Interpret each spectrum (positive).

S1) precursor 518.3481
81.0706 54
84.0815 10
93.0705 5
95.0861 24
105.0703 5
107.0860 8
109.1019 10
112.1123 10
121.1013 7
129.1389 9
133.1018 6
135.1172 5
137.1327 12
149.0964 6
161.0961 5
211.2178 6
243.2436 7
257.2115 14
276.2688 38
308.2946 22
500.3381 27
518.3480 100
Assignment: Ion formula probably C30H48NO6+. Estimated probability 0.77. Observed at 520 s.
Peaks: 81.0706: C6H9+; 84.0815: C5H10N+; 93.0705: C7H9+; 95.0861: C7H11+; 105.0703: C8H9+; 107.0860: C8H11+; 109.1019: C8H13+; 112.1123: C7H14N+; 121.1013: C9H13+; 135.1172: C10H15+; 137.1327: C10H17+; 149.0964: C10H13O+; 161.0961: C11H13O+; 257.2115: C15H29O3+; 276.2688: C19H34N+; 500.3381: C30H46NO5+; 518.3480: C30H48NO6+ (precursor)

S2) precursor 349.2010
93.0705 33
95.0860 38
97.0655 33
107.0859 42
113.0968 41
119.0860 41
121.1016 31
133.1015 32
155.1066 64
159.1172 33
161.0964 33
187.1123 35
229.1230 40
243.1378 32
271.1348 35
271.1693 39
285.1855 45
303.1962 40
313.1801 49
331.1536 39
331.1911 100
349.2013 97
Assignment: Likely formula C20H28O5 ([M+H]+, ion C20H29O5+). Estimated probability 0.84. Observed at 521 s.
Peaks: 93.0705: C7H9+; 95.0860: C7H11+; 97.0655: C6H9O+; 107.0859: C8H11+; 113.0968: C7H13O+; 119.0860: C9H11+; 121.1016: C9H13+; 155.1066: C9H15O2+; 159.1172: C12H15+; 161.0964: C11H13O+; 187.1123: C13H15O+; 229.1230: C15H17O2+; 243.1378: C16H19O2+; 271.1348: C17H19O3+; 271.1693: C18H23O2+; 285.1855: C19H25O2+; 303.1962: C19H27O3+; 313.1801: C20H25O3+; 331.1911: C20H27O4+; 349.2013: C20H29O5+ (precursor)
Structure candidates for C20H28O5 [M+H]+, most likely first: CC(C)C12C=C3C(O)CC4C5(C)CCC(OC5=O)C4(C)C3(CC1)OO2: 7%; Tricholomalide A, C=C1COC2C3C(=O)CC(C(C)C)C3(C)CC3OC(=O)CC3(C)C12O: 4%; other: 89%

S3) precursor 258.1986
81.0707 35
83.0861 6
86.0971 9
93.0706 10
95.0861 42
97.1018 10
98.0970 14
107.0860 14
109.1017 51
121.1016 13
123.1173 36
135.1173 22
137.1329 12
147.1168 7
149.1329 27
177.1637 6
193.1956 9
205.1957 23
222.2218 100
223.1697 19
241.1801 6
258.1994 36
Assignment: Precursor loses HCl to 222.2218. Low-mass fragments fit 149.1329 C11H17+, 137.1329 C10H17+, 135.1173 C10H15+, 123.1173 C9H15+, 121.1016 C9H13+, 109.1017 C8H13+, 107.0860 C8H11+, 98.0970 C6H12N+, 97.1018 C7H13+, 95.0861 C7H11+, 93.0706 C7H9+, 86.0971 C5H12N+, 83.0861 C6H11+, 81.0707 C6H9+. Observed at 522 s.

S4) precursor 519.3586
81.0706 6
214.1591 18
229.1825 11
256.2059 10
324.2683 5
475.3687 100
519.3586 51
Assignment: Likely formula C33H46N2O3 ([M+H]+, ion C33H47N2O3+). Estimated probability 0.72. Observed at 525 s.
Peaks: 81.0706: C6H9+; 214.1591: C15H20N+; 229.1825: C16H23N+•; 475.3687: C32H47N2O+; 519.3586: C33H47N2O3+ (precursor)

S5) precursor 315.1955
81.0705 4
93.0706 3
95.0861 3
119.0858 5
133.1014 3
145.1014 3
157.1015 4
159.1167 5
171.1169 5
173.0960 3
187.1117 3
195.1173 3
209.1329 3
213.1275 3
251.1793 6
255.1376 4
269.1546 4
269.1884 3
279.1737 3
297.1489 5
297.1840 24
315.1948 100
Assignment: The ion is C20H27O3+. Estimated probability 1.00. Observed at 527 s.
Peaks: 81.0705: C6H9+; 93.0706: C7H9+; 95.0861: C7H11+; 119.0858: C9H11+; 157.1015: C12H13+; 159.1167: C12H15+; 171.1169: C13H15+; 173.0960: C12H13O+; 187.1117: C13H15O+; 195.1173: C15H15+; 209.1329: C16H17+; 213.1275: C15H17O+; 251.1793: C19H23+; 269.1546: C18H21O2+; 315.1948: C20H27O3+ (precursor)

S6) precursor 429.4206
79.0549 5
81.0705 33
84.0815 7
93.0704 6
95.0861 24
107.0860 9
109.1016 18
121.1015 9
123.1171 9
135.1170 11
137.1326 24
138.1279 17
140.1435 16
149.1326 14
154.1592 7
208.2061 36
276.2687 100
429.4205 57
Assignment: [M+H]+ of C29H52N2; a weak lead is CC(C)=CCNCCCCN(CC=C(C)C)CC1C(C)=CCC2C(C)(C)CCCC12C or something close to it. Estimated probability 0.51. Observed at 527 s.
Peaks: 79.0549: C6H7+; 81.0705: C6H9+; 84.0815: C5H10N+; 93.0704: C7H9+; 95.0861: C7H11+; 107.0860: C8H11+; 109.1016: C8H13+; 121.1015: C9H13+; 123.1171: C9H15+; 135.1170: C10H15+; 137.1326: C10H17+; 138.1279: C9H16N+; 140.1435: C9H18N+; 149.1326: C11H17+; 154.1592: C10H20N+; 208.2061: C14H26N+; 276.2687: C19H34N+; 429.4205: C29H53N2+ (precursor)
Structure candidates for C29H52N2 [M+H]+, most likely first: CC(C)=CCNCCCCN(CC=C(C)C)CC1C(C)=CCC2C(C)(C)CCCC12C: 19%; CC(C)=CCCC(C)=CCCC(C)=CCNCCCCNCC=C(C)CCC=C(C)C (in silico): 10%; other: 71%

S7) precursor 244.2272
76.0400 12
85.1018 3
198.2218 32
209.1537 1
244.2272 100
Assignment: [M+H]+ of C14H29NO2; a weak lead is 2-(dodecylamino)acetic acid, CCCCCCCCCCCCNCC(=O)O or something close to it. Estimated probability 0.63. Observed at 529 s.
Peaks: 76.0400: C2H6NO2+; 85.1018: C6H13+; 198.2218: C13H28N+; 244.2272: C14H30NO2+ (precursor)
Structure candidates for C14H29NO2 [M+H]+, most likely first: 2-(dodecylamino)acetic acid, CCCCCCCCCCCCNCC(=O)O: 63%; other: 37%

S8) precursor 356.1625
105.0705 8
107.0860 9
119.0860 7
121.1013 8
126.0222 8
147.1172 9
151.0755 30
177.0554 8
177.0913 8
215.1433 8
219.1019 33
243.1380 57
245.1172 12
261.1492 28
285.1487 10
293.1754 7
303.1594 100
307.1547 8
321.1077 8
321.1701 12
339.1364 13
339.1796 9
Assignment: Ion formula probably C18H27ClNO4+. Estimated probability 0.76. Observed at 529 s.
Peaks: 105.0705: C8H9+; 107.0860: C8H11+; 119.0860: C9H11+; 121.1013: C9H13+; 147.1172: C11H15+; 151.0755: C9H11O2+; 177.0554: C10H9O3+; 177.0913: C11H13O2+; 215.1433: C15H19O+; 219.1019: C13H15O3+; 243.1380: C16H19O2+; 245.1172: C15H17O3+; 261.1492: C16H21O3+; 293.1754: C17H25O4+; 339.1364: C18H24ClO4+

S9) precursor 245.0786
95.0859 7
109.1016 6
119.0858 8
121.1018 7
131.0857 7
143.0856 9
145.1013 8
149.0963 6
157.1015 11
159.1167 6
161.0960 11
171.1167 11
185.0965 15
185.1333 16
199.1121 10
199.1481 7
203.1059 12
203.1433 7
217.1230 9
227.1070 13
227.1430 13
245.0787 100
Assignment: Ion formula probably C12H14NaO4+. Observed at 533 s.

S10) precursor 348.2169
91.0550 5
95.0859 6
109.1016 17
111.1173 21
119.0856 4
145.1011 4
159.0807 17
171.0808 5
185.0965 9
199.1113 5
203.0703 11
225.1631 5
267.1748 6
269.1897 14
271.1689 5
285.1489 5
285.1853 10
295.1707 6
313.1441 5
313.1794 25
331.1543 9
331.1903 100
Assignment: Likely formula C20H26O4 ([M+NH4]+, ion C20H30NO4+). Observed at 536 s.

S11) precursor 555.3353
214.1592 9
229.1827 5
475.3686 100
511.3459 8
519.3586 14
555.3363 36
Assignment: Tentative formulas, best first: C33H48ClN2O3+ (score 0.12, explains 72%). Observed at 537 s.

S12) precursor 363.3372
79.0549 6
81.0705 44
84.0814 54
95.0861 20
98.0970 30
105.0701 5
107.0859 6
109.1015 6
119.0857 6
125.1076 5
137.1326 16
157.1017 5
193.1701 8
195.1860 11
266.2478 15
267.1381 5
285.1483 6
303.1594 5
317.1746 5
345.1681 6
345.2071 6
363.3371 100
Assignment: Ion formula probably C23H43N2O+. Estimated probability 0.59. Observed at 537 s.
Peaks: 79.0549: C6H7+; 81.0705: C6H9+; 84.0814: C5H10N+; 95.0861: C7H11+; 98.0970: C6H12N+; 105.0701: C8H9+; 107.0859: C8H11+; 109.1015: C8H13+; 119.0857: C9H11+; 125.1076: C7H13N2+; 137.1326: C10H17+; 157.1017: C12H13+; 193.1701: C12H21N2+; 195.1860: C12H23N2+; 266.2478: C17H32NO+; 363.3371: C23H43N2O+ (precursor)

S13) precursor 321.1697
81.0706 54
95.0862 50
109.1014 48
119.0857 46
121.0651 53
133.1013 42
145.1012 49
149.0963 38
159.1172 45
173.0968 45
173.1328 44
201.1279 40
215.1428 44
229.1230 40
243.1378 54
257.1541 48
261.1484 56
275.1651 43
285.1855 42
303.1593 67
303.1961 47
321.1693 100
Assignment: Likely formula C18H24O5 ([M+H]+, ion C18H25O5+). Estimated probability 0.85. Observed at 540 s.
Peaks: 81.0706: C6H9+; 95.0862: C7H11+; 109.1014: C8H13+; 119.0857: C9H11+; 121.0651: C8H9O+; 149.0963: C10H13O+; 159.1172: C12H15+; 173.0968: C12H13O+; 173.1328: C13H17+; 201.1279: C14H17O+; 229.1230: C15H17O2+; 257.1541: C17H21O2+; 275.1651: C17H23O3+; 303.1593: C18H23O4+; 321.1693: C18H25O5+ (precursor)

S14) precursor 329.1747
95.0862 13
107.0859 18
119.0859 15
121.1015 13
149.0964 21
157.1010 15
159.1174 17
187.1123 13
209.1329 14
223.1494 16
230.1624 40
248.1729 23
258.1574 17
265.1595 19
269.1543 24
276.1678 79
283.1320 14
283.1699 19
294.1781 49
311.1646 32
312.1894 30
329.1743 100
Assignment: The ion is C20H25O4+. Estimated probability 1.00. Observed at 540 s.
Peaks: 95.0862: C7H11+; 107.0859: C8H11+; 119.0859: C9H11+; 121.1015: C9H13+; 149.0964: C10H13O+; 157.1010: C12H13+; 159.1174: C12H15+; 187.1123: C13H15O+; 209.1329: C16H17+; 223.1494: C17H19+; 265.1595: C19H21O+; 269.1543: C18H21O2+; 283.1699: C19H23O2+; 311.1646: C20H23O3+; 329.1743: C20H25O4+ (precursor)

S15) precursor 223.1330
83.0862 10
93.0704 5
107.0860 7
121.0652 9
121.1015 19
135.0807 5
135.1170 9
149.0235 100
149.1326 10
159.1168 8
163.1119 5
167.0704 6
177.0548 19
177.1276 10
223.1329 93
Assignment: Likely formula C13H18O3 ([M+H]+, ion C13H19O3+). Observed at 542 s.

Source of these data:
Acquired on: Q Exactive
Preparation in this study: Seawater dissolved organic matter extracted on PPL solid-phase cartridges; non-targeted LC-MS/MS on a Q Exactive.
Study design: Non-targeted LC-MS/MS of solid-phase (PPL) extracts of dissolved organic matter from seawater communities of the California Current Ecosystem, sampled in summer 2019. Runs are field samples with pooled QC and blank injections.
Run details: run type: pooled QC
Title: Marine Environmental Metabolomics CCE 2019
